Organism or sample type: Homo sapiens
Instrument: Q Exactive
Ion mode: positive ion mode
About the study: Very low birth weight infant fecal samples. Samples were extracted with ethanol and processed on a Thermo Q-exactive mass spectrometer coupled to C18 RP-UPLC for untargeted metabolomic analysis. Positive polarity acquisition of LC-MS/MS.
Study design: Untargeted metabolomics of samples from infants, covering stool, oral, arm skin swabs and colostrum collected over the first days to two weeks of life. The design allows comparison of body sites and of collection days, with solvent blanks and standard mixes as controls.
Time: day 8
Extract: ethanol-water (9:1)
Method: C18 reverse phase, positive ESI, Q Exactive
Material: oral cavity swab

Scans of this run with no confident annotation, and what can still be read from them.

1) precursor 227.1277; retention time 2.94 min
57.0704 22 C4H9+
85.0649 25 C5H9O+
97.1012 36 C7H13+
107.0855 41 C8H11+
109.1012 33 C8H13+
123.0804 21 C8H11O+
125.0960 82 C8H13O+
151.1118 19 C10H15O+ (C2H4O3 lost)
176.0957 24
185.1010 31
189.1120 24 C9H17O4+ (C3H2 lost)
194.1062 22
209.1535 19
227.1278 100 C12H19O4+ precursor
-> C12H19O4+; most likely C12H18O4 as [M+H]+. No structure assigned.

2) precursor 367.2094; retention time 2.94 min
59.0496 7 C3H7O+
81.0701 9 C6H9+
93.0699 8 C7H9+
95.0492 6 C6H7O+
95.0855 9 C7H11+
99.0440 11 C5H7O2+
101.0598 65 C5H9O2+
107.0855 9 C8H11+
109.0647 7 C7H9O+
123.0804 8 C8H11O+
125.0961 8 C8H13O+
275.2004 8 C18H27O2+ (C2H4O4 lost)
349.2000 10 C20H29O5+ (H2O lost)
367.2096 100 C20H31O6+ precursor
-> C20H31O6+; most likely C20H30O6 as [M+H]+. No structure assigned. A better scan would help confirm this.

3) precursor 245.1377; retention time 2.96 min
55.0547 23 C4H7+
57.0340 21 C3H5O+
81.0701 20 C6H9+
83.0857 28 C6H11+
95.0855 20 C7H11+
97.1012 70 C7H13+
107.0854 27 C8H11+
125.0960 100 C8H13O+
171.1016 19 C9H15O3+ (C3H6O2 lost)
176.0954 26
185.1010 51
189.1120 68 C9H17O4+ (C3H4O lost)
194.1062 74
245.1376 69 C12H21O5+ precursor
-> Ion formula probably C12H21O5+.

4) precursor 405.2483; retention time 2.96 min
55.0547 24 C4H7+
79.0544 16 C6H7+
83.0856 24 C6H11+
97.1012 79 C7H13+
107.0855 28 C8H11+
125.0961 100 C8H13O+
143.1066 14 C8H15O2+
171.1015 22 C9H15O3+
189.1120 68 C9H17O4+
217.1435 42 C11H21O4+
227.1278 37 C12H19O4+
245.1381 45 C12H21O5+
369.2271 17 C20H33O6+ (2 H2O lost)
387.2378 52 C20H35O7+ (H2O lost)
-> Ion formula probably C20H37O8+.

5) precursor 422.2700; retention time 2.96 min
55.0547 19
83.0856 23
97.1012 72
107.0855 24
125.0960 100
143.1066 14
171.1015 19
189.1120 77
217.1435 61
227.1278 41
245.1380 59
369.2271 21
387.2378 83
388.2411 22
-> Low-mass fragments fit 107.0855 C8H11+, 97.1012 C7H13+, 83.0856 C6H11+, 55.0547 C4H7+. No formula scored well. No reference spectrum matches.

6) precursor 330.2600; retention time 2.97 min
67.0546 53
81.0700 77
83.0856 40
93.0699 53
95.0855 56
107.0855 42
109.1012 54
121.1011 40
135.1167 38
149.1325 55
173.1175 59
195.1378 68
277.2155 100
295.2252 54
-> Low-mass fragments fit 121.1011 C9H13+, 109.1012 C8H13+, 107.0855 C8H11+, 95.0855 C7H11+, 93.0699 C7H9+, 83.0856 C6H11+, 81.0700 C6H9+, 67.0546 C5H7+. No formula scored well. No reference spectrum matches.

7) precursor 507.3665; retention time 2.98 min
67.0545 51 C5H7+
81.0700 80 C6H9+
93.0699 56 C7H9+
95.0855 63 C7H11+
97.1012 53 C7H13+
107.0855 55 C8H11+
121.1011 48 C9H13+
125.0961 63 C8H13O+
135.1167 45 C10H15+
189.1121 51 C9H17O4+
227.1278 72 C12H19O4+
245.1377 45 C12H21O5+
277.2155 100 C18H29O2+
295.2258 55 C18H31O3+
-> C30H51O6+; most likely C30H50O6 as [M+H]+. No structure assigned.

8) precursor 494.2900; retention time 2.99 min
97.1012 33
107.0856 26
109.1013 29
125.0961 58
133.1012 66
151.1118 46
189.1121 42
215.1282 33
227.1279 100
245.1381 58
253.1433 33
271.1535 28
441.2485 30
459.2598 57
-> Low-mass fragments fit 133.1012 C10H13+, 109.1013 C8H13+, 107.0856 C8H11+, 97.1012 C7H13+. Formula candidates: C27H44NO5S+, score 0.10. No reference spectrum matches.

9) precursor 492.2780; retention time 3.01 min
83.0857 23 C6H11+
111.0804 19 C7H11O+
125.0961 25 C8H13O+
163.1118 22 C11H15O+
167.1067 33 C10H15O2+
175.1119 21 C12H15O+
181.1220 22 C11H17O2+
191.1064 27 C12H15O2+
213.1121 100 C11H17O4+
227.1278 69 C12H19O4+
231.1224 25 C11H19O5+
283.1533 32 C15H23O5+
439.2321 36 C23H35O8+ (2 H2O + NH3 lost)
457.2429 36 C23H37O9+ (H2O + NH3 lost)
-> Ion formula probably C23H42NO10+.

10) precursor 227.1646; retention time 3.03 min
71.0494 100 C4H7O+
81.0700 18 C6H9+
95.0855 32 C7H11+
97.1012 17 C7H13+
99.0440 22 C5H7O2+
99.0804 29 C6H11O+
107.0855 28 C8H11+
109.1012 49 C8H13+
123.0804 16 C8H11O+
125.0960 25 C8H13O+
149.1325 37 C11H17+ (C2H6O3 lost)
153.0546 26
167.1431 84 C11H19O+ (C2H4O2 lost)
209.1535 15 C13H21O2+ (H2O lost)
-> C13H23O3+; most likely C13H22O3 as [M+H]+. No structure assigned.

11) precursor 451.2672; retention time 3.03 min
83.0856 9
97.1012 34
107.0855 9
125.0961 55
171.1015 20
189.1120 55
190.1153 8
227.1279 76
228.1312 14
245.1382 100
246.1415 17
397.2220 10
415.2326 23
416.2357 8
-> Low-mass fragments fit 107.0855 C8H11+, 97.1012 C7H13+, 83.0856 C6H11+. No formula scored well. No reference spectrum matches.

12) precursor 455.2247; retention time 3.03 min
83.0856 1 C6H11+
97.1012 5 C7H13+
99.0441 1 C5H7O2+
107.0855 2 C8H11+
125.0961 8 C8H13O+
153.0910 1 C9H13O2+
171.1016 3 C9H15O3+
189.1120 7 C9H17O4+
211.0941 30 C9H16NaO4+
212.0974 3
245.1379 7 C12H21O5+
267.1199 21 C12H20NaO5+
268.1234 3
455.2246 100 C21H36NaO9+ precursor
-> Ion formula probably C21H36NaO9+.

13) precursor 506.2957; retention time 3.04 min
97.1012 18 C7H13+
107.0855 9 C8H11+
121.1012 19 C9H13+
125.0961 29 C8H13O+
139.1116 10 C9H15O+
163.1118 14 C11H15O+
171.1018 9 C9H15O3+
189.1121 27 C9H17O4+
227.1279 73 C12H19O4+
228.1314 10
245.1382 100 C12H21O5+
246.1417 13
301.1639 26 C15H25O6+
471.2592 21 C24H39O9+ (H2O + NH3 lost)
-> Ion formula probably C24H44NO10+.

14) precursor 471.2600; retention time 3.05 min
81.0700 29 C6H9+
97.1012 46 C7H13+
99.0441 32 C5H7O2+
107.0856 33 C8H11+
121.1012 45 C9H13+
125.0961 73 C8H13O+
163.1118 37 C11H15O+
227.0593 32
227.1277 66 C12H19O4+
245.0695 100
245.1377 45 C12H21O5+
263.0802 39
301.0955 48
471.2574 53 C24H39O9+ precursor
-> Ion formula C24H39O9+; adduct and structure open. A better scan would help confirm this.

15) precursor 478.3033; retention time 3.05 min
55.0548 15 C4H7+
59.0496 100 C3H7O+
83.0493 19 C5H7O+
95.0855 13 C7H11+
97.1012 13 C7H13+
99.0441 14 C5H7O2+
107.0855 16 C8H11+
125.0961 31 C8H13O+
163.1118 13 C11H15O+
181.1223 15 C11H17O2+
227.1278 25 C12H19O4+
245.1381 18 C12H21O5+
425.2545 13 C23H37O7+ (2 H2O + NH3 lost)
443.2656 20 C23H39O8+ (H2O + NH3 lost)
-> C23H44NO9+; most likely C23H40O9 as [M+NH4]+. No structure assigned.

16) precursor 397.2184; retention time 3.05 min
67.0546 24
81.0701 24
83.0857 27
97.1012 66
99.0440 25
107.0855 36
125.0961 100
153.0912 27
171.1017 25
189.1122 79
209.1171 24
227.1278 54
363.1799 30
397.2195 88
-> Low-mass fragments fit 107.0855 C8H11+, 97.1012 C7H13+, 83.0857 C6H11+, 81.0701 C6H9+, 67.0546 C5H7+. Formula candidates: C19H34NaO7+, score 0.11. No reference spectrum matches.

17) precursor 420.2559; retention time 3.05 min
83.0857 18 C6H11+
95.0855 90 C7H11+
97.1012 26 C7H13+
107.0855 22 C8H11+
109.1012 26 C8H13+
123.0804 25 C8H11O+
125.0961 47 C8H13O+
141.0908 20 C8H13O2+
189.1121 45 C9H17O4+
215.1276 31 C11H19O4+
227.1279 100 C12H19O4+
245.1381 63 C12H21O5+
385.2217 81 C20H33O7+ (H2O + NH3 lost)
386.2248 20
-> Ion formula probably C20H38NO8+.

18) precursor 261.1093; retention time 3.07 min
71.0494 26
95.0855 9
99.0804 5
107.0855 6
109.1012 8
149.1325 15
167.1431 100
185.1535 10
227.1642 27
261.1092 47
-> Ion formula C13H18NaO4+; adduct and structure open. Another ion of the same compound would help confirm this. Much of the strong signal is not assigned to this ion.

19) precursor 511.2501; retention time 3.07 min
81.0700 4 C6H9+
93.0699 4 C7H9+
95.0855 4 C7H11+
99.0441 5 C5H7O2+
107.0855 5 C8H11+
109.0648 5 C7H9O+
125.0960 9 C8H13O+
135.0803 4 C9H11O+
137.0596 5 C8H9O2+
143.1064 4 C8H15O2+
267.1202 29 C12H20NaO5+
268.1239 4
323.1458 11 C15H24NaO6+
511.2499 100 C24H40NaO10+ precursor
-> Ion formula probably C24H40NaO10+.

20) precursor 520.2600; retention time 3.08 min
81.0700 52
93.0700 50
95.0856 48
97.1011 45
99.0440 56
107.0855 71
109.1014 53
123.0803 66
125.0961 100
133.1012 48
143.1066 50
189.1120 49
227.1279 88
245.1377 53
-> Low-mass fragments fit 133.1012 C10H13+, 109.1014 C8H13+, 107.0855 C8H11+, 97.1011 C7H13+, 95.0856 C7H11+, 93.0700 C7H9+, 81.0700 C6H9+. Formula candidates: C20H42NO14+, score 0.10. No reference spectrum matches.

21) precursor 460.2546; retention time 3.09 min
59.0496 87 C3H7O+
81.0700 45 C6H9+
95.0855 55 C7H11+
97.0648 44 C6H9O+
99.0440 75 C5H7O2+
107.0854 57 C8H11+
109.0647 43 C7H9O+
123.0804 50 C8H11O+
125.0961 80 C8H13O+
163.1116 62 C11H15O+
199.0963 98 C10H15O4+
217.1067 44 C10H17O5+
227.1278 100 C12H19O4+
425.2141 69 C22H33O8+ (H2O + NH3 lost)
-> Ion formula probably C22H38NO9+. A better scan would help confirm this.

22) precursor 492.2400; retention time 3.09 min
91.0542 15 C7H7+
95.0491 45 C6H7O+
105.0699 15 C8H9+
117.0698 95 C9H9+
125.0961 12 C8H13O+
129.0698 12 C10H9+
131.0854 25 C10H11+
133.1011 39 C10H13+
157.1011 27 C12H13+
175.1117 100 C12H15O+
176.1152 12
235.1328 71 C14H19O3+
236.1357 13
295.1530 17 C16H23O5+
-> Ion formula probably C22H38NO11+. A better scan would help confirm this.

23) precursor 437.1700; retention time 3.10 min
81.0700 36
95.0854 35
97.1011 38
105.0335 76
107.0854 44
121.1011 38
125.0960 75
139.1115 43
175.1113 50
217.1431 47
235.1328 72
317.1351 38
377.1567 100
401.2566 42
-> Low-mass fragments fit 121.1011 C9H13+, 107.0854 C8H11+, 97.1011 C7H13+, 95.0854 C7H11+, 81.0700 C6H9+. No formula scored well. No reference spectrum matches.

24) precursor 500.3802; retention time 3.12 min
57.0340 7 C3H5O+
59.0496 100 C3H7O+
117.0910 40 C6H13O2+
175.1329 15 C9H19O3+
233.1747 5 C12H25O4+
-> [M+NH4]+ of C24H50O9, probably PPG (8), CC(O)COC(C)COC(C)COC(C)COC(C)COC(C)COC(C)COC(C)CO.
Chance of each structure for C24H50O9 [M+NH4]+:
- PPG (8), CC(O)COC(C)COC(C)COC(C)COC(C)COC(C)COC(C)COC(C)CO, p=0.72
- CC(O)COC(C)COC(C)COC(C)COCC(C)OCC(C)OCC(C)OCC(C)O, p=0.06
- none of these, p=0.22

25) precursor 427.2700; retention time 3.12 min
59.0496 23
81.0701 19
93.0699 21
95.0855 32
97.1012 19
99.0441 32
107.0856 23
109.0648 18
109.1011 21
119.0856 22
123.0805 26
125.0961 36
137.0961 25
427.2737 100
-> Low-mass fragments fit 119.0856 C9H11+, 109.1011 C8H13+, 107.0856 C8H11+, 97.1012 C7H13+, 95.0855 C7H11+, 93.0699 C7H9+, 81.0701 C6H9+, 59.0496 C3H7O+. Formula candidates: C23H39O7+, score 0.38. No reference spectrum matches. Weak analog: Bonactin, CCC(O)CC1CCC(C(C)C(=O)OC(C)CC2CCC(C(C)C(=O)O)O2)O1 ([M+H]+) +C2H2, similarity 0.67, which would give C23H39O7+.

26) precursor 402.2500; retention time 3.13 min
81.0700 63 C6H9+
93.0698 42 C7H9+
95.0856 74 C7H11+
97.1012 69 C7H13+
99.0441 100 C5H7O2+
107.0856 63 C8H11+
121.1011 57 C9H13+
125.0961 90 C8H13O+
133.1012 61 C10H13+
139.1118 48 C9H15O+
151.1118 50 C10H15O+
189.1122 47 C9H17O4+
211.1327 48 C12H19O3+
227.1273 43 C12H19O4+
-> Ion formula probably C20H36NO7+. Another ion of the same compound would help confirm this.

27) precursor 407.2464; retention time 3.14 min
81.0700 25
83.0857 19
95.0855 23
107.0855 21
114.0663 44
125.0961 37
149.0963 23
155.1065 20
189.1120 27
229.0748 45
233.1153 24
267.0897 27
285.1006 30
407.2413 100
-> Low-mass fragments fit 107.0855 C8H11+, 95.0855 C7H11+, 83.0857 C6H11+, 81.0700 C6H9+. No formula scored well. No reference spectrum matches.

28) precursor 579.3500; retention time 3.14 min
59.0496 21 C3H7O+
81.0701 29 C6H9+
83.0493 38 C5H7O+
85.0649 23 C5H9O+
93.0700 20 C7H9+
95.0856 26 C7H11+
97.0647 25 C6H9O+
97.1011 21 C7H13+
107.0854 24 C8H11+
111.0805 24 C7H11O+
125.0959 48 C8H13O+
189.1116 22 C9H17O4+
227.1278 34 C12H19O4+
579.3563 100 C32H51O9+ precursor
-> Ion formula probably C32H51O9+. Another ion of the same compound would help confirm this.

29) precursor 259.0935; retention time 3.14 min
55.0547 3 C4H7+
57.0704 2 C4H9+
69.0702 4 C5H9+
71.0494 2 C4H7O+
81.0701 2 C6H9+
83.0857 3 C6H11+
95.0855 3 C7H11+
97.1011 2 C7H13+
99.0441 3 C5H7O2+
109.1012 2 C8H13+
121.1011 2 C9H13+
240.2684 12
241.2715 3
259.0938 100 C13H16NaO4+ precursor
-> C13H16NaO4+; most likely C13H16O4 as [M+Na]+. No structure assigned.
